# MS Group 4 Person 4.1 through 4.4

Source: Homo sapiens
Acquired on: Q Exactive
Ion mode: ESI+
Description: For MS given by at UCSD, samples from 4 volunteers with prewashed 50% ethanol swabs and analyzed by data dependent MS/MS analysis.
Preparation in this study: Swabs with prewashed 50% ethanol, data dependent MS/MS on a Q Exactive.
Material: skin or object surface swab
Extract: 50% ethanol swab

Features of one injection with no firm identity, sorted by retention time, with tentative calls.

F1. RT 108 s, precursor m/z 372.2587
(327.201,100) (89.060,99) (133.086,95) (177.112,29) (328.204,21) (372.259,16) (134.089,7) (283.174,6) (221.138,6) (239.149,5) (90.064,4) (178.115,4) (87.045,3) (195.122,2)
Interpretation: Ion C16H38NO8+, likely [M+NH4]+ of C16H34O8; structure open. Class: Organooxygen compounds.
Assigned peaks: 89.060 C4H9O2+ | 239.149 C10H23O6+ | 283.174 C12H27O7+ (C4H11NO lost) | 327.201 C14H31O8+ (C2H7N lost) | 372.259 C16H38NO8+ (precursor)
Ranked candidates for C16H34O8 [M+NH4]+: 30% CCOCCOCCOCCOCCOCCOCCOCCO | 5% CCC(O)COCCOCCOCCOCCOCCOCCO | 65% something else

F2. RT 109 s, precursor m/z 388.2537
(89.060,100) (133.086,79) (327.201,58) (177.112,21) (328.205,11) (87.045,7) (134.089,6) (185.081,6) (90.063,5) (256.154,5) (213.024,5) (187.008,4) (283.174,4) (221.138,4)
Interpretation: Likely Octaethylene glycol, OCCOCCOCCOCCOCCOCCOCCOCCO (C16H34O9, [M+NH4]+). Class: Organooxygen compounds.
Assigned peaks: 87.045 C4H7O2+ | 89.060 C4H9O2+ (*CCOCCO) | 185.081 C9H13O4+ | 187.008 C3H7O9+ | 256.154 C13H22NO4+ | 327.201 C14H31O8+ (*OCCOCCOCCOCCOCCOCCOCCO)
Ranked candidates for C16H34O9 [M+NH4]+: 87% Octaethylene glycol, OCCOCCOCCOCCOCCOCCOCCOCCO | 13% something else

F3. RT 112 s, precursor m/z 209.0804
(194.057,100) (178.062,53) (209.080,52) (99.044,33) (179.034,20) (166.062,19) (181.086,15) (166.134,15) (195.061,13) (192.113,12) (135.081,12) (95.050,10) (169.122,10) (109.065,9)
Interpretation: Ion C11H13O4+, likely [M+H]+ of C11H12O4; structure open.
Assigned peaks: 95.050 C6H7O+ | 99.044 C5H7O2+ | 109.065 C7H9O+ | 135.081 C9H11O+ (C2H2O3 lost) | 166.062 C9H10O3+• | 178.062 C10H10O3+• | 179.034 C9H7O4+ (C2H6 lost) | 181.086 C10H13O3+ (CO lost) | 194.057 C10H10O4+• | 209.080 C11H13O4+ (precursor)
Ranked candidates for C11H12O4 [M+H]+: 21% 4,6,7-trimethoxy-1-benzofuran, COc1cc(OC)c2ccoc2c1OC | 4% 4,5,7-trimethoxy-2-benzofuran, COc1cc(OC)c2cocc2c1OC | 4% 4,5,6-trimethoxy-1-benzofuran, COc1cc2occc2c(OC)c1OC | 71% something else

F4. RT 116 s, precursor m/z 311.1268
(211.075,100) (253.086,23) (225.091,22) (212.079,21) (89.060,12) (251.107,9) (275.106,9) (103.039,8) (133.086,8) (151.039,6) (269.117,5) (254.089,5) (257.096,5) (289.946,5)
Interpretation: Ion formula probably C19H19O4+. The call may need more than this one scan.
Assigned peaks: 103.039 C4H7O3+ | 151.039 C8H7O3+ | 211.075 C14H11O2+ | 225.091 C15H13O2+ (C4H6O2 lost) | 251.107 C17H15O2+ (C2H4O2 lost) | 253.086 C16H13O3+ (C3H6O lost) | 257.096 C19H13O+ (3 H2O lost) | 269.117 C17H17O3+ (C2H2O lost) | 275.106 C19H15O2+ (2 H2O lost)

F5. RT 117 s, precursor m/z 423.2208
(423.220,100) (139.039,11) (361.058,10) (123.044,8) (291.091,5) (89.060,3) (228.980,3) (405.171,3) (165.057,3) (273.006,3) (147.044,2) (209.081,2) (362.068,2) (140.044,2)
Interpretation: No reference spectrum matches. No confident formula. Small ions: 89.060 C4H9O2+. Commonly read as 89.060 (polyethylene glycol unit), though other structures fit.

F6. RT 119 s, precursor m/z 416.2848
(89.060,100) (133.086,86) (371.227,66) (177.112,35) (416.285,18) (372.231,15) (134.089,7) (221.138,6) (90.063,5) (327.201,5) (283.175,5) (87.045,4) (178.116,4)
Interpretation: Ion C18H42NO9+, likely [M+NH4]+ of C18H38O9; structure open. Class: Organooxygen compounds.
Assigned peaks: 87.045 C4H7O2+ | 89.060 C4H9O2+ | 221.138 C10H21O5+ | 283.175 C12H27O7+ | 327.201 C14H31O8+ (C4H11NO lost) | 371.227 C16H35O9+ (C2H7N lost) | 416.285 C18H42NO9+ (precursor)
Ranked candidates for C18H38O9 [M+NH4]+: 41% 3,6,9,12,15,18,21,24-octaoxahexacosan-1-ol, CCOCCOCCOCCOCCOCCOCCOCCOCCO | 59% something else

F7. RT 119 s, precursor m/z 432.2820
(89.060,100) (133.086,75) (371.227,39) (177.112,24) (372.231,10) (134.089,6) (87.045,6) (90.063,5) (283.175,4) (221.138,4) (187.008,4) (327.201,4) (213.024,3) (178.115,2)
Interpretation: Tentatively Nonaethylene glycol, OCCOCCOCCOCCOCCOCCOCCOCCOCCO (C18H38O10, [M+NH4]+). This scan alone may not settle the call.
Assigned peaks: 87.045 C4H7O2+ | 89.060 C4H9O2+ | 221.138 C10H21O5+ | 283.175 C12H27O7+ | 371.227 C16H35O9+ (C2H7NO lost)
Ranked candidates for C18H38O10 [M+NH4]+: 60% Nonaethylene glycol, OCCOCCOCCOCCOCCOCCOCCOCCOCCO | 40% something else

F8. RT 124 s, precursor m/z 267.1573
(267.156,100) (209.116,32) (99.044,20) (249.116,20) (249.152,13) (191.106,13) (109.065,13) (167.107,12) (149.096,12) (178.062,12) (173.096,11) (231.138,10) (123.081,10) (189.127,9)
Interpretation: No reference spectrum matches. No confident formula. Neutral losses: 2 H2O to 231.138. Small ions: 99.044 C5H7O2+.

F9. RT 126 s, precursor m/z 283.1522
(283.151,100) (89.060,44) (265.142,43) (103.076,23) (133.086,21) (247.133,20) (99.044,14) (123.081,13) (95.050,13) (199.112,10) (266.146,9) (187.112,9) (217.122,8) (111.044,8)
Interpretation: Ion formula probably C13H24NaO5+. This scan alone may not settle the call.
Assigned peaks: 89.060 C4H9O2+ | 95.050 C6H7O+ | 99.044 C5H7O2+ | 103.076 C5H11O2+ | 111.044 C6H7O2+ | 123.081 C8H11O+ | 187.112 C13H15O+ (H9NaO4 lost) | 265.142 C13H22NaO4+ (H2O lost) | 283.151 C13H24NaO5+ (precursor)

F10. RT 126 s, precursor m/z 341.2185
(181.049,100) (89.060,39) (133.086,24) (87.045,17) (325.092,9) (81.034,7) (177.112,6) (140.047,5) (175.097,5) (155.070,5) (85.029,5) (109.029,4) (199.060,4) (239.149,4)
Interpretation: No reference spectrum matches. No confident formula. Small ions: 89.060 C4H9O2+, 87.045 C4H7O2+, 81.034 C5H5O+. Commonly read as 89.060 (polyethylene glycol unit), though other structures fit.

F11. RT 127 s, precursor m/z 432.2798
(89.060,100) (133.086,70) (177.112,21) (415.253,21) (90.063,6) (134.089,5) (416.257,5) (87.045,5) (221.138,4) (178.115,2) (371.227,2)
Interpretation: Likely Nonaethylene glycol, OCCOCCOCCOCCOCCOCCOCCOCCOCCO (C18H38O10, [M+NH4]+). Class: Organooxygen compounds.
Assigned peaks: 87.045 C4H7O2+ | 89.060 C4H9O2+ (*CCOCCO) | 221.138 C10H21O5+ (*CCOCCOCCOCCOCCO) | 415.253 C18H39O10+ (NH3 lost)
Ranked candidates for C18H38O10 [M+NH4]+: 88% Nonaethylene glycol, OCCOCCOCCOCCOCCOCCOCCOCCOCCO | 12% something else

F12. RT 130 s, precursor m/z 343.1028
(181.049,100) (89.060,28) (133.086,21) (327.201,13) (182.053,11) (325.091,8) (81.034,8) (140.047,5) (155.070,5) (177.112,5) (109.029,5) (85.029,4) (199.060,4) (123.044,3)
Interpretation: Tentatively COc1cc(C(=O)OCC2OC(O)C(O)C(O)C2O)cc(OC)c1O or a related isomer (C15H20O10, [M+H-H2O]+).
Assigned peaks: 81.034 C5H5O+ | 85.029 C4H5O2+ | 89.060 C4H9O2+ | 109.029 C6H5O2+ | 155.070 C8H11O3+ | 181.049 C9H9O4+ | 199.060 C9H11O5+ | 325.091 C15H17O8+ (H2O lost)
Ranked candidates for C15H20O10 [M+H-H2O]+: 38% COc1cc(C(=O)OCC2OC(O)C(O)C(O)C2O)cc(OC)c1O | 9% Benzoic acid + 1O, 2MeO, O-Hex, COc1cc(C(=O)OC2OC(CO)C(O)C(O)C2O)cc(OC)c1O | 53% something else

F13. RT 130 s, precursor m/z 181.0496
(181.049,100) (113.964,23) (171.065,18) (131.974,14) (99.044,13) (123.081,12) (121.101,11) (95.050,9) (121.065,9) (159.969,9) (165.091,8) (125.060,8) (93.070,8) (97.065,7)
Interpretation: The ion is C9H9O4+.

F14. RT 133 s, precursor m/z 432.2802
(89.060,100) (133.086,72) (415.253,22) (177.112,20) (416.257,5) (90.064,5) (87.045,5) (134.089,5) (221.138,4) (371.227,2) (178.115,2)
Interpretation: Likely Nonaethylene glycol, OCCOCCOCCOCCOCCOCCOCCOCCOCCO (C18H38O10, [M+NH4]+). Class: Organooxygen compounds.
Assigned peaks: 87.045 C4H7O2+ | 89.060 C4H9O2+ (*CCOCCO) | 221.138 C10H21O5+ (*CCOCCOCCOCCOCCO) | 415.253 C18H39O10+ (NH3 lost)
Ranked candidates for C18H38O10 [M+NH4]+: 88% Nonaethylene glycol, OCCOCCOCCOCCOCCOCCOCCOCCOCCO | 12% something else

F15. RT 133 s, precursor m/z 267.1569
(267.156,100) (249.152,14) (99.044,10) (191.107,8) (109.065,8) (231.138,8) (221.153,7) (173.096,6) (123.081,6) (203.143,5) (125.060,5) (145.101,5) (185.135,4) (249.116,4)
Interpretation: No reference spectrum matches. No confident formula.

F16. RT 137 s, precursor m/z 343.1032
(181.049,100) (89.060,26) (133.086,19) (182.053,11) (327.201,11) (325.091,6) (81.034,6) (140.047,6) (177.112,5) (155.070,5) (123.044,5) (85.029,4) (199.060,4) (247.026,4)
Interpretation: Tentatively COc1cc(C(=O)OCC2OC(O)C(O)C(O)C2O)cc(OC)c1O or a related isomer (C15H20O10, [M+H-H2O]+).
Assigned peaks: 81.034 C5H5O+ | 85.029 C4H5O2+ | 89.060 C4H9O2+ | 123.044 C7H7O2+ | 155.070 C8H11O3+ | 181.049 C9H9O4+ | 325.091 C15H17O8+ (H2O lost)
Ranked candidates for C15H20O10 [M+H-H2O]+: 38% COc1cc(C(=O)OCC2OC(O)C(O)C(O)C2O)cc(OC)c1O | 9% Benzoic acid + 1O, 2MeO, O-Hex, COc1cc(C(=O)OC2OC(CO)C(O)C(O)C2O)cc(OC)c1O | 53% something else

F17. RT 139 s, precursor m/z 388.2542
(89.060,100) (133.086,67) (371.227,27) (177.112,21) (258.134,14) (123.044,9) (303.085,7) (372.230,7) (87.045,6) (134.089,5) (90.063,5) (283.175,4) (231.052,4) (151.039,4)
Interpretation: Likely Octaethylene glycol, OCCOCCOCCOCCOCCOCCOCCOCCO (C16H34O9, [M+NH4]+). Class: Organooxygen compounds.
Assigned peaks: 87.045 C4H7O2+ | 89.060 C4H9O2+ (*CCOCCO) | 123.044 C7H7O2+ | 371.227 C16H35O9+ (NH3 lost)
Ranked candidates for C16H34O9 [M+NH4]+: 87% Octaethylene glycol, OCCOCCOCCOCCOCCOCCOCCOCCO | 13% something else

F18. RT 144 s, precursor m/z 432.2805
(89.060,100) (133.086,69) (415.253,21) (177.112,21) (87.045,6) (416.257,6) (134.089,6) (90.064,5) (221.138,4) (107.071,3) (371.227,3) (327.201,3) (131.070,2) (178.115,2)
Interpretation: Likely Nonaethylene glycol, OCCOCCOCCOCCOCCOCCOCCOCCOCCO (C18H38O10, [M+NH4]+). Class: Organooxygen compounds.
Assigned peaks: 87.045 C4H7O2+ | 89.060 C4H9O2+ (*CCOCCO) | 415.253 C18H39O10+ (NH3 lost)
Ranked candidates for C18H38O10 [M+NH4]+: 88% Nonaethylene glycol, OCCOCCOCCOCCOCCOCCOCCOCCOCCO | 12% something else

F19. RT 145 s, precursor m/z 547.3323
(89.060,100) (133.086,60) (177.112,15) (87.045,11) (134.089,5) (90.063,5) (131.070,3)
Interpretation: Likely dodecaethylene glycol, OCCOCCOCCOCCOCCOCCOCCOCCOCCOCCOCCOCCO (C24H50O13, [M+H]+). Class: Organooxygen compounds.
Assigned peaks: 87.045 C4H7O2+ | 89.060 C4H9O2+ (*CCOCCO)
Ranked candidates for C24H50O13 [M+H]+: 84% dodecaethylene glycol, OCCOCCOCCOCCOCCOCCOCCOCCOCCOCCOCCOCCO | 16% something else

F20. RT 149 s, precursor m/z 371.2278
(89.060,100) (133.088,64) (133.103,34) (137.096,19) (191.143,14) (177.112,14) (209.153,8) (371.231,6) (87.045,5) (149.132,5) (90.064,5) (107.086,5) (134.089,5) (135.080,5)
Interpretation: Tentatively Octaethylene glycol, OCCOCCOCCOCCOCCOCCOCCOCCO (C16H34O9, [M+H]+).
Assigned peaks: 87.045 C4H7O2+ | 89.060 C4H9O2+ | 107.086 C8H11+ | 135.080 C9H11O+ | 137.096 C9H13O+ | 149.132 C11H17+ | 191.143 C13H19O+ | 209.153 C13H21O2+ | 371.231 C16H35O9+ (precursor)
Ranked candidates for C16H34O9 [M+H]+: 55% Octaethylene glycol, OCCOCCOCCOCCOCCOCCOCCOCCO | 45% something else

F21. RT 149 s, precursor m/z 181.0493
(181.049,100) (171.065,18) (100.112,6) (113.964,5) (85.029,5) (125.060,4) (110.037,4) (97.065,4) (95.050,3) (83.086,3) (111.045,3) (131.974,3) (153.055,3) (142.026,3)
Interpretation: Tentatively Syringic acid, COc1cc(C(=O)O)cc(OC)c1O (C9H10O5, [M+H-H2O]+).

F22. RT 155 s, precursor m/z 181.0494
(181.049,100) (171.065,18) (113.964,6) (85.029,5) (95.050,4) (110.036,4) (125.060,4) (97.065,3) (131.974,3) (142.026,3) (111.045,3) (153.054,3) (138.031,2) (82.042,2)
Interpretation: Tentatively Syringic acid, COc1cc(C(=O)O)cc(OC)c1O (C9H10O5, [M+H-H2O]+).
Assigned peaks: 85.029 C4H5O2+ (C5H4O2 lost) | 95.050 C6H7O+ (C3H2O3 lost) | 97.065 C6H9O+ (C3O3 lost) | 110.036 C6H6O2+• | 111.045 C6H7O2+ (C3H2O2 lost) | 125.060 C7H9O2+ (C2O2 lost) | 138.031 C7H6O3+• | 142.026 C6H6O4+• | 153.054 C8H9O3+ (CO lost) | 181.049 C9H9O4+ (precursor)
Ranked candidates for C9H10O5 [M+H-H2O]+: 57% Syringic acid, COc1cc(C(=O)O)cc(OC)c1O | 4% 3-Hydroxy-4,5-dimethoxybenzoic acid, COc1cc(C(=O)O)cc(O)c1OC | 39% something else

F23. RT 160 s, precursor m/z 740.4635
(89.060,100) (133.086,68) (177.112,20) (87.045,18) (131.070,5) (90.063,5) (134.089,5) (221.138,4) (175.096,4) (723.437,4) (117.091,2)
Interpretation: Likely HO-PEG16-OH, OCCOCCOCCOCCOCCOCCOCCOCCOCCOCCOCCOCCOCCOCCOCCOCCO (C32H66O17, [M+NH4]+). Class: Organooxygen compounds.
Assigned peaks: 87.045 C4H7O2+ | 89.060 C4H9O2+ (*CCOCCO) | 131.070 C6H11O3+ | 221.138 C10H21O5+ (*CCOCCOCCOCCOCCO)
Ranked candidates for C32H66O17 [M+NH4]+: 84% HO-PEG16-OH, OCCOCCOCCOCCOCCOCCOCCOCCOCCOCCOCCOCCOCCOCCOCCOCCO | 16% something else

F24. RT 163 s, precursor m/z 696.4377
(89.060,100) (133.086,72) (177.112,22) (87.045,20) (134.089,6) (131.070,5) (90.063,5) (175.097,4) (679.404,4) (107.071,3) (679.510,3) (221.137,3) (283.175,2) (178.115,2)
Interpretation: Likely HO-PEG15-OH, OCCOCCOCCOCCOCCOCCOCCOCCOCCOCCOCCOCCOCCOCCOCCO (C30H62O16, [M+NH4]+). Class: Organooxygen compounds.
Assigned peaks: 87.045 C4H7O2+ | 89.060 C4H9O2+ (*CCOCCO) | 131.070 C6H11O3+ | 175.097 C8H15O4+
Ranked candidates for C30H62O16 [M+NH4]+: 88% HO-PEG15-OH, OCCOCCOCCOCCOCCOCCOCCOCCOCCOCCOCCOCCOCCOCCOCCO | 12% something else

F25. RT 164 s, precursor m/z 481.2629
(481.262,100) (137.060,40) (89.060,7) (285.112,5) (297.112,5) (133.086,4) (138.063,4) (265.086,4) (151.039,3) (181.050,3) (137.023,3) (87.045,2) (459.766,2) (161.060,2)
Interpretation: Tentatively decaethylene glycol, OCCOCCOCCOCCOCCOCCOCCOCCOCCOCCO (C20H42O11, [M+Na]+). This scan alone may not settle the call.
Assigned peaks: 87.045 C4H7O2+ | 89.060 C4H9O2+ | 137.023 C7H5O3+ | 137.060 C8H9O2+ | 151.039 C8H7O3+ | 181.050 C9H9O4+ | 481.262 C20H42NaO11+ (precursor)
Ranked candidates for C20H42O11 [M+Na]+: 54% decaethylene glycol, OCCOCCOCCOCCOCCOCCOCCOCCOCCOCCO | 46% something else

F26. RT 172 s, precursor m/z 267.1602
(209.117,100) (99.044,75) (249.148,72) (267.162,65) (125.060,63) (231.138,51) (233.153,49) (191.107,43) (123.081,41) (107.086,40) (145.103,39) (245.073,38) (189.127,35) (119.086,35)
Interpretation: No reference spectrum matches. Ranked ion formulas (unconfirmed): C15H23O4+ (86% of fragment height). Assuming C15H23O4+: peaks explained: 249.148 C15H21O3+, 231.138 C15H19O2+, 209.117 C12H17O3+, 191.107 C12H15O2+, 189.127 C13H17O+, 125.060 C7H9O2+, 123.081 C8H11O+, 119.086 C9H11+, 107.086 C8H11+, 99.044 C5H7O2+.

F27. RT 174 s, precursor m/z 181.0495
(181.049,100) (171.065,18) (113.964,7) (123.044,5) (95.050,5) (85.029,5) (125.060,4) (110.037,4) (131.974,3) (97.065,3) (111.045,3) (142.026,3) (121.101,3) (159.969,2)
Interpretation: Tentatively Syringic acid, COc1cc(C(=O)O)cc(OC)c1O (C9H10O5, [M+H-H2O]+).
Assigned peaks: 85.029 C4H5O2+ (C5H4O2 lost) | 95.050 C6H7O+ (C3H2O3 lost) | 97.065 C6H9O+ (C3O3 lost) | 110.037 C6H6O2+• | 111.045 C6H7O2+ (C3H2O2 lost) | 123.044 C7H7O2+ (C2H2O2 lost) | 125.060 C7H9O2+ (C2O2 lost) | 142.026 C6H6O4+• | 181.049 C9H9O4+ (precursor)
Ranked candidates for C9H10O5 [M+H-H2O]+: 56% Syringic acid, COc1cc(C(=O)O)cc(OC)c1O | 4% 3-Hydroxy-4,5-dimethoxybenzoic acid, COc1cc(C(=O)O)cc(O)c1OC | 40% something else

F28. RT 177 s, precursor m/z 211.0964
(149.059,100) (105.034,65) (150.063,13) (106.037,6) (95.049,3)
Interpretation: Likely 2-(2-Hydroxyethoxy)ethyl benzoate, O=C(OCCOCCO)c1ccccc1 (C11H14O4, [M+H]+). Class: Benzene and substituted derivatives.
Assigned peaks: 105.034 C7H5O+ benzoyl | 149.059 C9H9O2+ (*CCOC(=O)c1ccccc1)
Ranked candidates for C11H14O4 [M+H]+: 76% 2-(2-Hydroxyethoxy)ethyl benzoate, O=C(OCCOCCO)c1ccccc1 | 24% something else

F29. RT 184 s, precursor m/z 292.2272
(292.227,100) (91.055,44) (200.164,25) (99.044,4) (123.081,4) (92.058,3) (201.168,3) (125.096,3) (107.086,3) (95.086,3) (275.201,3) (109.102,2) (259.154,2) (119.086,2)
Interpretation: Ion C18H30NO2+, likely [M]+ of C18H30NO2; structure open.
Assigned peaks: 91.055 C7H7+ | 95.086 C7H11+ | 99.044 C5H7O2+ | 107.086 C8H11+ | 109.102 C8H13+ | 119.086 C9H11+ | 123.081 C8H11O+ | 125.096 C8H13O+ | 200.164 C11H22NO2+ (C7H8 lost) | 275.201 C18H27O2+ (NH3 lost) | 292.227 C18H30NO2+ (precursor)
Ranked candidates for C18H30NO2 [M]+: 21% C[N+](C)(CCCCCCCCC(=O)O)Cc1ccccc1 (in silico) | 79% something else
